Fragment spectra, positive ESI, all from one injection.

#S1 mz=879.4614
INTENSE (> 25 %):
631.313 879.464 [precursor]
MODERATE (5–25 %):
145.029 [C9H5O2+] 177.055 [C10H9O3+] 308.071 325.106 343.165 [C13H27O10+] 434.207 439.189 [C29H27O4+] 440.192 448.224 463.242 506.231 507.239 508.244 632.319 633.313 [C30H49O14+] 703.334 [C30H55O18+]
-> Best ion formula, uncertain: C42H71O19+. This scan alone may not settle the call. Eluted at 4.2 min.

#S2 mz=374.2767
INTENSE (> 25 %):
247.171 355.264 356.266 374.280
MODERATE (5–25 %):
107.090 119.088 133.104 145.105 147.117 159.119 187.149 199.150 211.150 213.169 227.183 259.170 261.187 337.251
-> Tentative formulas, best first: C22H36N3O2+ 0.15. Eluted at 4.2 min.

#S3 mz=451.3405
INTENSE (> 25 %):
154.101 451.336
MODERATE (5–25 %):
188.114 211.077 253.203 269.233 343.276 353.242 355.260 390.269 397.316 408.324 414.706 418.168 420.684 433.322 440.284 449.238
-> Best ion formula, uncertain: C27H47O5+. This scan alone may not settle the call. Eluted at 4.2 min.

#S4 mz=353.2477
INTENSE (> 25 %):
245.154 [C16H21O2+] 271.172 [C18H23O2+ loss of C6H10] 335.237 [C24H31O+ loss of H2O] 353.249 [precursor]
MODERATE (5–25 %):
95.088 [C7H11+] 143.086 [C11H11+] 157.101 [C12H13+] 169.103 [C13H13+] 170.111 183.118 [C14H15+] 185.132 [C14H17+] 197.134 [C15H17+] 221.135 [C17H17+] 225.162 235.149 [C18H19+] 246.158 297.184 [C20H25O2+ loss of C4H8] 336.242
-> Best ion formula, uncertain: C24H33O2+. Possibly formed in the source. Eluted at 4.3 min.

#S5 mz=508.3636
INTENSE (> 25 %):
454.333 [C29H44NO3+ loss of 3 H2O] 455.337 472.343 [C29H46NO4+ loss of 2 H2O] 490.353 [C29H48NO5+ loss of H2O] 508.365 [precursor]
MODERATE (5–25 %):
100.077 [C5H10NO+] 118.088 [C5H12NO2+] 200.130 [C10H18NO3+] 209.132 [C16H17+] 213.165 [C16H21+] 227.183 [C17H23+] 337.253 338.260 473.349 491.358 492.359
FAINT (≤ 5 %):
171.119 [C13H15+] 319.240
-> [M+H]+ of C29H49NO6; a weak lead is Val-CA, CC(C)C(NC(=O)CCC(C)C1CCC2C3C(O)CC4CC(O)CCC4(C)C3CC(O)C12C)C(=O)O or something close to it. Class: Steroids and steroid derivatives. Eluted at 4.3 min.

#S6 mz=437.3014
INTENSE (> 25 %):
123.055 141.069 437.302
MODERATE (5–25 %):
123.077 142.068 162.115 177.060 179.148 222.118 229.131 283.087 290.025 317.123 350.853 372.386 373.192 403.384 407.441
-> Best ion formula, uncertain: C27H42NaO3+. This ion alone may not settle the call. Some main peaks are unassigned, so the spectrum may be mixed. Eluted at 4.3 min.

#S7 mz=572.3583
INTENSE (> 25 %):
136.078 [C8H10NO+] 182.082 [C9H12NO3+] 518.326 [C33H44NO4+ loss of 3 H2O] 536.337 [C33H46NO5+ loss of 2 H2O] 537.340
MODERATE (5–25 %):
86.097 [C5H12N+] 131.085 [C10H11+] 165.056 [C9H9O3+] 209.133 [C16H17+] 218.127 265.124 [C18H17O2+] 319.242 [C24H31+] 337.217 [C23H29O2+] 337.257 519.341 554.348 [C33H48NO6+ loss of H2O] 555.352 572.357 [precursor]
-> [M+H]+ of C33H49NO7; probably Tyr-CA, CC(CCC(=O)NC(Cc1ccc(O)cc1)C(=O)O)C1CCC2C3C(O)CC4CC(O)CCC4(C)C3CC(O)C12C or a near isomer. Class: Steroids and steroid derivatives. Eluted at 4.4 min.
Ranked candidates for C33H49NO7 [M+H]+: Tyr-CA, CC(CCC(=O)NC(Cc1ccc(O)cc1)C(=O)O)C1CCC2C3C(O)CC4CC(O)CCC4(C)C3CC(O)C12C (19%) | none of these (81%)

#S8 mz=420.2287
INTENSE (> 25 %):
295.146 296.150
MODERATE (5–25 %):
130.069 166.089 [C9H12NO2+] 180.101 [C10H14NO2+] 235.123 [C16H15N2+] 236.129 [C13H18NO3+] 291.186 [C20H23N2+] 331.159 377.274 378.004 385.310
FAINT (≤ 5 %):
221.132 222.128 [C16H16N+] 250.146 [C14H20NO3+] 295.196 357.271 376.688
-> Likely formula C25H29N3O3 ([M+H]+, ion C25H30N3O3+). This scan alone may not settle the call. Eluted at 4.4 min.

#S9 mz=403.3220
INTENSE (> 25 %):
385.312 [C26H41O2+ loss of H2O] 386.314 403.322 [precursor]
MODERATE (5–25 %):
113.098 [C7H13O+] 129.093 [C7H13O2+] 147.120 159.120 201.165 [C15H21+] 227.176 253.190 257.195 323.275 [C24H35+ loss of C2H8O3] 349.289 [C26H37+ loss of 3 H2O] 367.304 [C26H39O+ loss of 2 H2O]
FAINT (≤ 5 %):
199.154 213.165 [C16H21+] 239.182 254.200
-> [M+H-2H2O]+ of C26H46O5; a weak lead is CC(CCC(O)CCO)C1CCC2C3C(O)CC4CC(O)CCC4(C)C3CC(O)C12C or something close to it. Class: Steroids and steroid derivatives. Eluted at 4.5 min.

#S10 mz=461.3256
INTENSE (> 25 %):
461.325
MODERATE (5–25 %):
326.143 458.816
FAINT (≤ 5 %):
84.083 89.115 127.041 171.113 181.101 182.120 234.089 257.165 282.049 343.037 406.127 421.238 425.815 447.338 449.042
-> Best ion formula, uncertain: C28H45O5+. This scan alone may not settle the call. Eluted at 4.5 min.

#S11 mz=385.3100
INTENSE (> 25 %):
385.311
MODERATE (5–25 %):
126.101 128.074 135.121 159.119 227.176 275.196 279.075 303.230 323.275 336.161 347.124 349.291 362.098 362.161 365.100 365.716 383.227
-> Best ion formula, uncertain: C26H41O2+. This scan alone may not settle the call. Eluted at 4.5 min.

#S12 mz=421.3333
INTENSE (> 25 %):
385.311 [C26H41O2+ loss of 2 H2O] 386.306 403.318 [C26H43O3+ loss of H2O]
MODERATE (5–25 %):
123.118 [C9H15+] 127.054 [C10H7+] 146.010 157.106 165.879 197.137 253.196 293.031 347.195 356.666 367.305 [C26H39O+ loss of 3 H2O] 368.312 404.328 418.073 419.269
-> Best ion formula, uncertain: C26H45O4+. Eluted at 4.5 min.
Ranked candidates for C26H44O4 [M+H]+: Obeticholic acid, CCC1C(O)C2C3CCC(C(C)CCC(=O)O)C3(C)CCC2C2(C)CCC(O)CC12 (26%) | COC(=O)CCC(C)C1CCC2C3C(CCC12C)C1(C)CCC(O)CC1CC3(C)O (15%) | CCC1(O)CC2CC(O)CCC2(C)C2CCC3(C)C(C(C)CCC(=O)O)CCC3C21 (8%) | COC(=O)CCC(C)C1CCC2C3C(O)C(C)C4CC(O)CCC4(C)C3CCC12C (4%) | none of these (47%)

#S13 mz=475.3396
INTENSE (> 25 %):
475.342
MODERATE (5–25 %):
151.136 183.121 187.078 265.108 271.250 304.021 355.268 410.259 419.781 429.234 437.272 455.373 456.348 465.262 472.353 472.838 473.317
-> Best ion formula, uncertain: C29H47O5+. This scan alone may not settle the call. Eluted at 4.6 min.

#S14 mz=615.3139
INTENSE (> 25 %):
313.154 573.284 615.313 [precursor]
MODERATE (5–25 %):
202.086 270.139 291.186 297.159 325.158 349.148 351.278 412.787 438.174 [C26H25NNaO4+] 480.714 492.234 496.234 583.228 595.261 613.289
-> Likely formula C33H44N4O6 ([M+Na]+, ion C33H44N4NaO6+). This scan alone may not settle the call. Eluted at 4.6 min.
Ranked candidates for C33H44N4O6 [M+Na]+: Urobilinogen, CCC1=C(C)C(Cc2[nH]c(Cc3[nH]c(CC4NC(=O)C(C)=C4CC)c(C)c3CCC(=O)O)c(CCC(=O)O)c2C)NC1=O (43%) | CCC1=C(C)C(Cc2[nH]c(Cc3[nH]c(CC4NC(=O)C(CC)=C4C)c(C)c3CCC(=O)O)c(CCC(=O)O)c2C)NC1=O (8%) | none of these (49%)

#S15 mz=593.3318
INTENSE (> 25 %):
180.104 [C10H14NO2+] 303.171 304.175 343.167 344.172 573.278 591.321
MODERATE (5–25 %):
124.077 [C7H10NO+] 140.071 [C7H10NO2+] 181.108 211.125 [C14H15N2+] 305.175 466.232 [C26H32N3O5+] 467.247 [C28H35O6+] 468.249 [C26H34N3O5+] 469.252 555.264 593.334 [precursor]
-> Likely formula C33H44N4O6 ([M+H]+, ion C33H45N4O6+). Class: Tetrapyrroles and derivatives. This scan alone may not settle the call. Eluted at 4.6 min.
Ranked candidates for C33H44N4O6 [M+H]+: Urobilinogen, CCC1=C(C)C(Cc2[nH]c(Cc3[nH]c(CC4NC(=O)C(C)=C4CC)c(C)c3CCC(=O)O)c(CCC(=O)O)c2C)NC1=O (38%) | CCC1=C(C)C(Cc2[nH]c(Cc3[nH]c(CC4NC(=O)C(CC)=C4C)c(C)c3CCC(=O)O)c(CCC(=O)O)c2C)NC1=O (4%) | CCC1=C(C)C(Cc2[nH]c(Cc3[nH]c(C=C4NC(=O)C(C)C4CC)c(C)c3CCC(=O)O)c(CCC(=O)O)c2C)NC1=O (3%) | C=CC1=C(O)NC(Cc2[nH]c(Cc3[nH]c(C=C4NC(=O)C(C)C4CC)c(C)c3CCC(=O)O)c(CCC(=O)O)c2C)C1C (3%) | none of these (52%)

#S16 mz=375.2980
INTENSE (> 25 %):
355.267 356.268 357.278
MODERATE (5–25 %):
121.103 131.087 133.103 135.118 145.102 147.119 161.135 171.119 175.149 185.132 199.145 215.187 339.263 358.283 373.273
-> By mass alone: 131.087 C10H11+, 121.103 C9H13+. Eluted at 4.7 min.

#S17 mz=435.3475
INTENSE (> 25 %):
156.081 189.167 381.317 [C27H41O+ loss of 3 H2O] 399.330 [C27H43O2+ loss of 2 H2O] 417.342 [C27H45O3+ loss of H2O]
MODERATE (5–25 %):
127.114 [C8H15O+] 159.105 159.118 [C12H15+] 161.136 175.154 213.165 [C16H21+] 215.182 [C16H23+] 255.211 283.244 397.314 400.325 418.311 435.343
-> Best ion formula, uncertain: C27H47O4+. Class: Steroids and steroid derivatives. Eluted at 4.7 min.

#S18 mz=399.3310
INTENSE (> 25 %):
381.318 [C27H41O+ loss of H2O]
MODERATE (5–25 %):
95.088 127.076 [C7H11O2+] 131.085 [C10H11+] 145.103 [C11H13+] 155.086 [C12H11+] 169.100 171.116 [C13H15+] 173.131 199.154 213.169 255.213 [C19H27+] 307.250 357.281 [C24H37O2+ loss of C3H6] 358.286 373.229 382.316 397.244
-> Ion formula C27H43O2+; adduct and structure open. This scan alone may not settle the call. Eluted at 4.7 min.
Ranked candidates: Calcitriol, C=C1C(=CC=C2CCCC3(C)C2CCC3C(C)CCCC(C)(C)O)CC(O)CC1O as [M+H-H2O]+ (23%) | Secalciferol, C=C1CCC(O)CC1=CC=C1CCCC2(C)C1CCC2C(C)CCC(O)C(C)(C)O as [M+H-H2O]+ (15%) | C=C1C(=CC=C2C=CCC3(C)C2CCC3C(C)CCCC(C)(C)O)CCCC1O as [M+H]+ (13%) | Tacalcitol, C=C1C(=CC=C2CCCC3(C)C2CCC3C(C)CCC(O)C(C)C)CC(O)CC1O as [M+H-H2O]+ (8%) | none of these (41%)

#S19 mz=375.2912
INTENSE (> 25 %):
357.285 [C24H37O2+ loss of H2O]
MODERATE (5–25 %):
145.107 147.117 [C11H15+] 161.137 215.178 237.184 [C15H25O2+] 247.173 [C16H23O2+] 320.333 321.262 [C24H33+ loss of 3 H2O] 339.255 339.337 355.267 356.278 356.360 358.279 359.287 361.795 373.232
-> Best ion formula, uncertain: C24H39O3+. Class: Steroids and steroid derivatives. Eluted at 4.7 min.

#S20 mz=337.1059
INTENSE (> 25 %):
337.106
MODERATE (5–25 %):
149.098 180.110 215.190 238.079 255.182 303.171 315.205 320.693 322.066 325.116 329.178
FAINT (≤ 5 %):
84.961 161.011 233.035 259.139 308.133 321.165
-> Best ion formula, uncertain: C18H18NaO5+. This ion alone may not settle the call. Eluted at 4.7 min.

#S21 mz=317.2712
INTENSE (> 25 %):
97.102 [C7H13+] 111.116 [C8H15+] 263.239 [C18H31O+ loss of 3 H2O] 281.251 [C18H33O2+ loss of 2 H2O]
MODERATE (5–25 %):
81.070 [C6H9+] 83.089 95.088 109.101 [C8H13+] 123.121 125.134 [C9H17+] 165.129 [C11H17O+] 199.178 245.227 [C18H29+ loss of H8O4] 246.232 264.244 282.255 299.265 300.267
-> [M+H]+ of C18H36O4; a weak lead is 10,12-dihydroxyoctadecanoic acid, CCCCCCC(O)CC(O)CCCCCCCCC(=O)O or something close to it. Class: Fatty Acyls. Eluted at 4.7 min.
Ranked candidates for C18H36O4 [M+H]+: 9,10-Dihydroxystearic acid, CCCCCCCCC(O)C(O)CCCCCCCC(=O)O (11%) | 10,13-dihydroxyoctadecanoic acid, CCCCCC(O)CCC(O)CCCCCCCCC(=O)O (8%) | 8,11-dihydroxyoctadecanoic acid, CCCCCCCC(O)CCC(O)CCCCCCC(=O)O (6%) | 10,12-dihydroxyoctadecanoic acid, CCCCCCC(O)CC(O)CCCCCCCCC(=O)O (6%) | 9,12-dihydroxy stearic acid, CCCCCCC(O)CCC(O)CCCCCCCC(=O)O (5%) | none of these (64%)

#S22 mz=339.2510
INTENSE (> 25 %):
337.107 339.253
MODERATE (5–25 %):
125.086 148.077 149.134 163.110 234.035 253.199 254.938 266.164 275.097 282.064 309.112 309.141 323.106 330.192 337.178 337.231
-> Best ion formula, uncertain: C18H36NaO4+. This scan alone may not settle the call. Eluted at 4.8 min.

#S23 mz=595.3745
INTENSE (> 25 %):
180.101 [C10H14NO2+] 188.073 [C11H10NO2+] 205.093 303.172 [C17H23N2O3+] 343.170 [C19H23N2O4+] 344.168 541.349 [C35H45N2O3+ loss of 3 H2O] 577.370 [C35H49N2O5+ loss of H2O] 592.324
MODERATE (5–25 %):
213.169 309.256 337.265 [C23H33N2+] 345.162 542.346 [C32H48NO6+ loss of C3H3N] 559.353 [C35H47N2O4+ loss of 2 H2O] 560.351 578.363 595.370
-> Tentatively Trp-CA, CC(CCC(=O)NC(Cc1c[nH]c2ccccc12)C(=O)O)C1CCC2C3C(O)CC4CC(O)CCC4(C)C3CC(O)C12C (C35H50N2O6, [M+H]+). Class: Steroids and steroid derivatives. This scan alone may not settle the call. Eluted at 4.8 min.
Ranked candidates for C35H50N2O6 [M+H]+: Trp-CA, CC(CCC(=O)NC(Cc1c[nH]c2ccccc12)C(=O)O)C1CCC2C3C(O)CC4CC(O)CCC4(C)C3CC(O)C12C (65%) | CC(CCC(=O)n1cc(CC(N)C(=O)O)c2ccccc21)C1CCC2C3C(O)CC4CC(O)CCC4(C)C3CC(O)C12C (4%) | none of these (31%)

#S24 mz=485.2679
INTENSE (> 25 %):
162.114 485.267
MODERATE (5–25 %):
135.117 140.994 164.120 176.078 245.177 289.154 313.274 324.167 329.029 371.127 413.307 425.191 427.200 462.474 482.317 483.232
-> Best ion formula, uncertain: C23H43NaO7P+. This ion alone may not settle the call. Some main peaks are unassigned, so the spectrum may be mixed. Eluted at 4.9 min.

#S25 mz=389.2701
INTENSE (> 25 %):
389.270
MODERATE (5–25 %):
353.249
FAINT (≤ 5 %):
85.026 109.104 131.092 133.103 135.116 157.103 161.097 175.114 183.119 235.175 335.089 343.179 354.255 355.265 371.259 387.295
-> Best ion formula, uncertain: C24H37O4+. Eluted at 4.9 min.

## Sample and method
Source: Homo sapiens
Instrument: impact
Study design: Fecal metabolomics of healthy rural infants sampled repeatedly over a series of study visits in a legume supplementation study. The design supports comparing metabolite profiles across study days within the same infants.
Sample: time: day 24; clinical group: healthy; method: C18 reverse phase, ESI positive, Maxis Impact HD; material: feces; extract: ethanol-water (9:1)
Title: Malawi Legume Study
Accession: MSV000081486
